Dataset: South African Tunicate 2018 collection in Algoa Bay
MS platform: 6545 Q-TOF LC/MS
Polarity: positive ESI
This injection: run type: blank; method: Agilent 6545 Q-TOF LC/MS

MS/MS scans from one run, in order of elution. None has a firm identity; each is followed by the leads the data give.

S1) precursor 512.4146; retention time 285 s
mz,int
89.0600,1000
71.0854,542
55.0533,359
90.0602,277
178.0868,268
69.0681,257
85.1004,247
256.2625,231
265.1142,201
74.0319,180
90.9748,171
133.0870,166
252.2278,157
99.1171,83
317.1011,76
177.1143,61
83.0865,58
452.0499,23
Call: Ion formula probably C26H58NO8+.
Annotated peaks: 55.0533 C4H7+; 71.0854 C5H11+; 83.0865 C6H11+; 85.1004 C6H13+; 89.0600 C4H9O2+; 99.1171 C7H15+; 178.0868 C10H12NO2+; 256.2625 C16H34NO+

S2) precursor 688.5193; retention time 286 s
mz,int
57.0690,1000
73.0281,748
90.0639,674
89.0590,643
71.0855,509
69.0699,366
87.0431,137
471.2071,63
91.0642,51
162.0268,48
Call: C34H74NO12+; most likely C34H70O12 as [M+NH4]+. No structure assigned. Likely class: Organooxygen compounds. A better scan would help confirm this.
Ranked candidates for C34H70O12 [M+NH4]+: CCCCCCCCCCCCOCCOCCOCCOCCOCCOCCOCCOCCOCCOCCOCCO (31%); CCCCCCCOCCOCCOCCOCCOCCOCCOCCOCCOCCOCCOCCOCCCCC (8%); CCCCCCCCCOCCOCCOCCOCCOCCOCCOCCOCCOCCOCCOCCOCCC (4%); something else (57%)
Annotated peaks: 57.0690 C4H9+; 69.0699 C5H9+; 71.0855 C5H11+; 73.0281 C3H5O2+; 87.0431 C4H7O2+; 89.0590 C4H9O2+

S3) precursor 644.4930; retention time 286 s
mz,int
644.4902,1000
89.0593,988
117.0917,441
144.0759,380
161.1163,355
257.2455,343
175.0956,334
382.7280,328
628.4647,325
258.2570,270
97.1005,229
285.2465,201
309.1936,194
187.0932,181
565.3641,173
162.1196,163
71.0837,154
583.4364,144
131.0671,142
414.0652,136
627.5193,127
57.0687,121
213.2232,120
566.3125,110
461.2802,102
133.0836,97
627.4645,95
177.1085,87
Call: Ion formula probably C32H70NO11+. Likely class: Organooxygen compounds.
Annotated peaks: 89.0593 C4H9O2+; 97.1005 C7H13+; 117.0917 C6H13O2+; 161.1163 C8H17O3+; 175.0956 C8H15O4+; 285.2465 C20H31N+•; 309.1936 C17H27NO4+•; 627.4645 C32H67O11+ (NH3 lost); 628.4647 C31H66NO11+ (CH4 lost); 644.4902 C32H70NO11+ (precursor)
